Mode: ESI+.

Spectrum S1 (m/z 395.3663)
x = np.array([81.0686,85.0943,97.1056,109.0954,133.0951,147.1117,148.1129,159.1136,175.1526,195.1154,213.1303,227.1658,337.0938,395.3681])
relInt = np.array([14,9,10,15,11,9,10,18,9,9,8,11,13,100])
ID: Best ion formula, uncertain: C29H47+. A better scan would help confirm this. tR 9.1 min.

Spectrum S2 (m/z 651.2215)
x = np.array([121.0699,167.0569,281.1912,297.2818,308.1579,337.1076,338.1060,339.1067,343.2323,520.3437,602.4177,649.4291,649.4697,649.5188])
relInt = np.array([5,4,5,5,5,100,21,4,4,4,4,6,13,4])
ann = ["","C5H11O6+","C20H25O+","","","","","","","","","","",""]
ID: The ion is C36H36NaO10+. A better scan would help confirm this. (p = 0.95). tR 9.2 min.

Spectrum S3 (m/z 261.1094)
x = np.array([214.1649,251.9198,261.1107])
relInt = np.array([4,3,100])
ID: The ion is C13H18NaO4+. This ion alone may not settle the call. tR 9.2 min.

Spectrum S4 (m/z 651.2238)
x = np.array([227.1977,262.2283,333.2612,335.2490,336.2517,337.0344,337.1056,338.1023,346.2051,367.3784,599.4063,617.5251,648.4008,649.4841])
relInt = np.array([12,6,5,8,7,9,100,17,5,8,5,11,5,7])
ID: The ion is C36H36NaO10+. A better scan would help confirm this. (p = 0.94). tR 9.3 min.

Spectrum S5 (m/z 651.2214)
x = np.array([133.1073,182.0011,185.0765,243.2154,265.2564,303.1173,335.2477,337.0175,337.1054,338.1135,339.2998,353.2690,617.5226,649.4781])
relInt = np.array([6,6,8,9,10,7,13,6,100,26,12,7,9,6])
ann = ["","","C7H14NaO4+","","","","","","","","","","",""]
ID: The ion is C36H36NaO10+. A better scan would help confirm this. (p = 0.95). tR 9.3 min.

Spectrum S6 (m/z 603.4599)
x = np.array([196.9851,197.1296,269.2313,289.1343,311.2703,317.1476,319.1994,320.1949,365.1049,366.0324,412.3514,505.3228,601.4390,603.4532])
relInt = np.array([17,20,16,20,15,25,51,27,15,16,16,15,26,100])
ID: Best ion formula, uncertain: C35H64NaO6+. This ion alone may not settle the call. tR 9.3 min.

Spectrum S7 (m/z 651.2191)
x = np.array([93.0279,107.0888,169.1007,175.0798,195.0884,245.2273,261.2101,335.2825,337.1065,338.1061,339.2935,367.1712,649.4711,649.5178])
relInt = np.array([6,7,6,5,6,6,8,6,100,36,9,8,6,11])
ann = ["","","","","C7H15O6+","","","","","","","","",""]
ID: The ion is C36H36NaO10+. A better scan would help confirm this. (p = 0.94). tR 9.3 min.

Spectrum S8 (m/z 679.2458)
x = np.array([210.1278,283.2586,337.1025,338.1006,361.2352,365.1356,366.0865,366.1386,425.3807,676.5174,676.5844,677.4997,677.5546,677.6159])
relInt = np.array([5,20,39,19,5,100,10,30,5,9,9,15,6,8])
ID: Unassigned. tR 9.4 min.

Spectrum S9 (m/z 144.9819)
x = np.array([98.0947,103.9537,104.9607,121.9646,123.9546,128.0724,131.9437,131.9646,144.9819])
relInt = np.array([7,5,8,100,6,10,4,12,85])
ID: Reads as inorganic or metal-containing ion. (p = 0.80). tR 9.4 min.

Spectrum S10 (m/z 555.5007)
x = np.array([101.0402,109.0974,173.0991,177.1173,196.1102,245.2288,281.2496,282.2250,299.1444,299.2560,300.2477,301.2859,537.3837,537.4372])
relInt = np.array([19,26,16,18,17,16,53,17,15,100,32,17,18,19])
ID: Best ion formula, uncertain: C34H67O5+. A better scan would help confirm this. tR 9.5 min.

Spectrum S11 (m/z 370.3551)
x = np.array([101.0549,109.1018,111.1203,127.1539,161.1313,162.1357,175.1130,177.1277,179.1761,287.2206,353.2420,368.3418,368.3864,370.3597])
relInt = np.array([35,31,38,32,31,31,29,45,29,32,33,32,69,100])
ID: Small ions: 109.1018 C8H13+. tR 9.6 min.

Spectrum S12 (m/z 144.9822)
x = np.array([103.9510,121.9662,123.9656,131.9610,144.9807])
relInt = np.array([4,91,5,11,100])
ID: Reads as inorganic or metal-containing ion. (p = 0.80). tR 9.7 min.

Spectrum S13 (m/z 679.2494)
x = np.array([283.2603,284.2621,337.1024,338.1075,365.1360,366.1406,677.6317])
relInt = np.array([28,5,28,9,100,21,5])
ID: Candidate ion formulas, none certain: C33H44O13P+ (83% of fragment height). tR 9.8 min.

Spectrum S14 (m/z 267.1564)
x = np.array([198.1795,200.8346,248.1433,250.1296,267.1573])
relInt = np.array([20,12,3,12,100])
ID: The ion is C13H24NaO4+. A better scan would help confirm this. tR 9.8 min.

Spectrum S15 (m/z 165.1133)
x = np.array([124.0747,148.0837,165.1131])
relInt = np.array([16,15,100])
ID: Ion C8H13N4+, likely [M+H]+ of C8H12N4; structure open. A better scan would help confirm this. (p = 0.85). tR 9.9 min.
Possible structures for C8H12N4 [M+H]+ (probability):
- 22% 2-methyl-4-N-prop-2-enylpyrimidine-4,6-diamine, C=CCNc1cc(N)nc(C)n1
- 4% N'-(4-hydrazinylphenyl)ethanimidamide, CC(N)=Nc1ccc(NN)cc1
- 4% 5,6,7,8-tetrahydrophthalazine-1,4-diamine, Nc1nnc(N)c2c1CCCC2
- 70% not listed

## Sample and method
Source: Homo sapiens
MS platform: maXis
Preparation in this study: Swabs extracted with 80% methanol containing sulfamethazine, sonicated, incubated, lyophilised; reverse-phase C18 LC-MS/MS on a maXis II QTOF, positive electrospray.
Sample: extract: 80% methanol; method: reverse phase C18, positive ESI, maXis II; treatment: decomposition of donor body outdoors; clinical group: deceased; material: skin swab
Project: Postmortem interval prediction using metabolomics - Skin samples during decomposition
